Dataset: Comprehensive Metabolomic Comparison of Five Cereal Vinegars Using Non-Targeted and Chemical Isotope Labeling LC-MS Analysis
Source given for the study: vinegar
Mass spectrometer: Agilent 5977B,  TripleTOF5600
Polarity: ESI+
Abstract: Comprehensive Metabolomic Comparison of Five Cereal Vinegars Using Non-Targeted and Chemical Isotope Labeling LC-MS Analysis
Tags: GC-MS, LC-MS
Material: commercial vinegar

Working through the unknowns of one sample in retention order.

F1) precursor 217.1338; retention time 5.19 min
51.0276 18
55.0574 13
72.0838 17
77.0394 73 C6H5+
83.0453 9
91.0563 29
93.0693 20 C7H9+
97.0768 69 C5H9N2+
103.0533 33 C8H7+
111.0465 10
121.0648 100 C8H9O+ (C5H8N2 lost)
125.0220 11
173.1088 10 C11H13N2+ (C2H4O lost)
217.1364 40 C13H17N2O+ precursor
Annotation?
C13H17N2O+; most likely C13H16N2O as [M+H]+. No structure assigned. (p = 0.78)

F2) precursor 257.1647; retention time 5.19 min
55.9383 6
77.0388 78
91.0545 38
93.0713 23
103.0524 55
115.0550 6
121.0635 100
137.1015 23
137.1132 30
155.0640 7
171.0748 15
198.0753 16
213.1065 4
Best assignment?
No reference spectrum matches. No formula scored well. By mass alone: 115.0550 C9H7+, 91.0545 C7H7+, 77.0388 C6H5+.

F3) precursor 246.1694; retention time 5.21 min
85.0296 100 C4H5O2+
95.0735 12
103.0544 6 C8H7+
121.0639 14 C8H9O+
124.0699 7
132.0874 11
171.0946 18
173.0705 8
216.1023 14
217.1027 28
228.0903 33
228.1255 5
Best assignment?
Ion formula probably C12H24NO4+. (p = 0.81)

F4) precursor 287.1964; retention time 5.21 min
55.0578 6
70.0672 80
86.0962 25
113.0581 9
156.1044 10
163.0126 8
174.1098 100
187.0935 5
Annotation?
Ion formula probably C14H27N2O4+. Another ion of the same compound would help confirm this. Much of the strong signal is not assigned to this ion.

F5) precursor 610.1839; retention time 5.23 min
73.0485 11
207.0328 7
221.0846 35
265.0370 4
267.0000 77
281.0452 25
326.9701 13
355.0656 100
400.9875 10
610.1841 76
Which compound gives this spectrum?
Likely siloxane background ion. (p = 0.95)

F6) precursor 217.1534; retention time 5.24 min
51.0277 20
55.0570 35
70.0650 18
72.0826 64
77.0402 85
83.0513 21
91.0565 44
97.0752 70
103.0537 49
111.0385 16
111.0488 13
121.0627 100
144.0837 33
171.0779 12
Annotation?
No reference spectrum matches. No formula scored well. By mass alone: 70.0650 C4H8N+.

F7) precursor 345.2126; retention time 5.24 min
69.0708 16 C5H9+
86.0982 100
99.0935 19
127.0863 32 C6H11N2O+
152.0705 63 C8H10NO2+
173.0914 49 C7H13N2O3+
186.1219 16
198.0777 55 C9H12NO4+
211.1072 22 C10H15N2O3+
214.1108 18 C13H14N2O+•
215.1024 36 C9H15N2O4+
228.1310 56
232.1261 58
327.1332 20
Annotation?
Composition C15H29N4O5+; not identified further. Likely class: Polypeptides. (p = 1.00)

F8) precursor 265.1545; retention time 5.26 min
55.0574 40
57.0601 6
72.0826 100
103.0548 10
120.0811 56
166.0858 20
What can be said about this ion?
Ion formula probably C14H21N2O3+. Another ion of the same compound would help confirm this. Much of the strong signal is not assigned to this ion.

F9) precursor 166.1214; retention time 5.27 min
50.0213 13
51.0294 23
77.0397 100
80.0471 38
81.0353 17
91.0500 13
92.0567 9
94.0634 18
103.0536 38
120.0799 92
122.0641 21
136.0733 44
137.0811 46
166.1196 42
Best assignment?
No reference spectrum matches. No formula scored well. Mass differences fit C2H6O to 120.0799.

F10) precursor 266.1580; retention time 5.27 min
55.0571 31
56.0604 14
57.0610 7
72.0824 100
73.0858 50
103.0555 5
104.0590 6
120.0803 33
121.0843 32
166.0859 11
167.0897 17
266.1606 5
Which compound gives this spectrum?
Ion formula probably C14H21N2O3+. The selected precursor is its M+1 isotope peak.

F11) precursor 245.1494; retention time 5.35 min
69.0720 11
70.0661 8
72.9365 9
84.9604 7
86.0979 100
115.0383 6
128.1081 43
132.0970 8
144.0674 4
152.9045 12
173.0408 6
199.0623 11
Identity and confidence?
C11H21N2O4+; most likely C11H20N2O4 as [M+H]+. No structure assigned.

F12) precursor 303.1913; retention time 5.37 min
98.0990 13
144.1026 100 C7H14NO2+
145.0736 5
161.0518 22
188.0930 38 C8H14NO4+
197.9820 12
257.1953 21
What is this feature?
C14H27N2O5+; most likely C14H26N2O5 as [M+H]+. No structure assigned. A better scan would help confirm this. (p = 0.73)

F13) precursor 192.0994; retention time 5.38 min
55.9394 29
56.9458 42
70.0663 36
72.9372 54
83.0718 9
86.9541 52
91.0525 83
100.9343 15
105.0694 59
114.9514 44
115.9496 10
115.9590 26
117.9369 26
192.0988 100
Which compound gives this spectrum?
Composition C9H15NNaO2+; not identified further. Another ion of the same compound would help confirm this.

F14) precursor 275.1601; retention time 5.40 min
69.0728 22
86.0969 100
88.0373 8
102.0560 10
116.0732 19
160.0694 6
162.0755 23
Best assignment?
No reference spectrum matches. Tentative formulas, best first: C12H23N2O5+, score 0.28. By mass alone: 102.0560 C4H8NO2+, 86.0969 C5H12N+.

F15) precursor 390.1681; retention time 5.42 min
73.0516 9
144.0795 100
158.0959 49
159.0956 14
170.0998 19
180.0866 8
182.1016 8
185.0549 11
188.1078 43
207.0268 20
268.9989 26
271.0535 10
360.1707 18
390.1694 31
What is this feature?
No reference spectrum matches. No formula scored well.

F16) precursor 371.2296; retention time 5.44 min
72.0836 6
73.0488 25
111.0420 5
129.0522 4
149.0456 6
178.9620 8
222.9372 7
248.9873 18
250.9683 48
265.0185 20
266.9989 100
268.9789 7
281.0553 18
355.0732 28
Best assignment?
Likely siloxane background ion. (p = 0.95)

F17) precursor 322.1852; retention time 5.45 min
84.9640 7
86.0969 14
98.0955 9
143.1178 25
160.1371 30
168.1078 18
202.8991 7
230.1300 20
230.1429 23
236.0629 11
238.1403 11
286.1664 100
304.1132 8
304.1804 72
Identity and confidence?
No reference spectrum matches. No formula scored well. Mass differences fit 2 H2O to 286.1664. By mass alone: 98.0955 C6H12N+, 86.0969 C5H12N+.

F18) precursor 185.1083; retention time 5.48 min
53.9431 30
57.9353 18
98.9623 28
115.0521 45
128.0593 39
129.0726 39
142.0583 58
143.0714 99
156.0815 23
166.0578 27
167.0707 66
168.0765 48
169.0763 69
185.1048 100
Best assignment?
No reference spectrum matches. No formula scored well. By mass alone: 156.0815 C11H10N+.

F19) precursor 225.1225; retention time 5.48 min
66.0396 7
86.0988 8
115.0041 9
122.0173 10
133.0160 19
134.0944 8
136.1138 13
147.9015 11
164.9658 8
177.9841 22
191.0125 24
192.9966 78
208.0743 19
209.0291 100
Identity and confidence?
Ion formula probably C11H17N2O3+. This spectrum alone may not be enough to confirm it. Much of the strong signal is not assigned to this ion.

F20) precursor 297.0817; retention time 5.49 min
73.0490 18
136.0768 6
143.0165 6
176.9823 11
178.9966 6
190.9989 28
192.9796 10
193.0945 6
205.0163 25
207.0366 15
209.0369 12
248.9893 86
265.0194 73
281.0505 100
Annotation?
Likely siloxane background ion. (p = 0.95)

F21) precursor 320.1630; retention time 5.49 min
69.0701 11 C5H9+
86.0965 43 C5H12N+
120.0730 13
133.0286 22 C8H5O2+
143.1150 100
144.0803 63 C10H10N+
150.0592 57 C5H12NO2S+
155.0738 12 C11H9N+•
167.0772 20 C9H13NS+•
170.0959 82 C12H12N+
182.0988 13 C10H16NS+
199.1196 11
238.1089 12
320.1607 48 C13H26N3O4S+ precursor
Which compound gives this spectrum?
C13H26N3O4S+; most likely C13H25N3O4S as [M+H]+. No structure assigned. Likely class: Carboxylic acids and derivatives. (p = 0.77).
Ranked candidates for C13H25N3O4S [M+H]+: Val-Ala-Met, CSCCC(NC(=O)C(C)NC(=O)C(N)C(C)C)C(=O)O (0.15); Gly-Leu-Met, CSCCC(NC(=O)C(CC(C)C)NC(=O)CN)C(=O)O (0.06); Leu-Gly-Met, CSCCC(NC(=O)CNC(=O)C(N)CC(C)C)C(=O)O (0.06); Ala-Val-Met, CSCCC(NC(=O)C(NC(=O)C(C)N)C(C)C)C(=O)O (0.04); Gly-Ile-Met, CCC(C)C(NC(=O)CN)C(=O)NC(CCSC)C(=O)O (0.04); other (0.65)

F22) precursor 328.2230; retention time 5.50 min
70.0681 23
72.0820 72 C4H10N+
86.0976 59 C5H12N+
116.0713 58 C5H10NO2+
124.9896 5
143.0723 6
144.0709 14
154.0727 6
158.0948 23
159.0916 7 C10H11N2+
159.1022 32 C8H15O3+
185.1622 100
213.1615 39 C11H21N2O2+
229.1579 17 C14H19N3+•
Which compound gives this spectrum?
Composition C16H30N3O4+; not identified further. Likely class: Carboxylic acids and derivatives. (p = 1.00)

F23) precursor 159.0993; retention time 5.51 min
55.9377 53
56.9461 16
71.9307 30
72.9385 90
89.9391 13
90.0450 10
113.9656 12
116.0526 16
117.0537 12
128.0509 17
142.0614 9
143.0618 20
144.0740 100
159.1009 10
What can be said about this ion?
Ion formula probably C11H12N+. The selected precursor is its M+1 isotope peak.

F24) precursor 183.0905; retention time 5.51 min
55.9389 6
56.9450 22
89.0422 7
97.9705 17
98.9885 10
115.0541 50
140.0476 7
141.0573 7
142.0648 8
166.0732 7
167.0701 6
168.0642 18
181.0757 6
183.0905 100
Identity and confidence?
C12H11N2+; most likely C12H10N2 as [M+H]+. No structure assigned.

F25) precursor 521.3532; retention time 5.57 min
86.0990 26
130.0904 13
148.0961 79 C6H14NO3+
158.0852 13 C10H10N2+•
158.0971 5 C11H12N+
223.0502 21 C13H7N2O2+
243.1692 34 C12H23N2O3+
261.1801 100 C12H25N2O4+
269.0552 10
269.0754 4 C11H13N2O6+
361.0939 6
361.1164 16
What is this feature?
Ion formula probably C24H49N4O8+. Likely class: Carboxylic acids and derivatives. Another ion of the same compound would help confirm this. (p = 0.89)

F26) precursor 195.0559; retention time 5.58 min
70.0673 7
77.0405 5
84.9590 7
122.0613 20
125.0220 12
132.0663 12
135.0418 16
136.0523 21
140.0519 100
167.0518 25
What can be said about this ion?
Ion formula probably C12H7N2O+. Another ion of the same compound would help confirm this. Much of the strong signal is not assigned to this ion.

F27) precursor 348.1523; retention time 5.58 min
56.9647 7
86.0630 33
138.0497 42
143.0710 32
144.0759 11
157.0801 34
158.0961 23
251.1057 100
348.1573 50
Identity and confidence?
Ion formula probably C15H23N3NaO5+. Another ion of the same compound would help confirm this.

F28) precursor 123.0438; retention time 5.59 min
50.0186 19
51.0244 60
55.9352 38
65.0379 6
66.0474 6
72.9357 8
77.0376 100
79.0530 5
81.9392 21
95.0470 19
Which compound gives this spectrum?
C7H7O2+; most likely C7H6O2 as [M+H]+. No structure assigned.

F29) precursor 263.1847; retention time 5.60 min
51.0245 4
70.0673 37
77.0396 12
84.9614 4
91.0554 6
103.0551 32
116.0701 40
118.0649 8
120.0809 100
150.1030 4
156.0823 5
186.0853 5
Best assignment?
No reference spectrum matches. No formula scored well. By mass alone: 118.0649 C8H8N+, 103.0551 C8H7+, 91.0554 C7H7+, 77.0396 C6H5+.
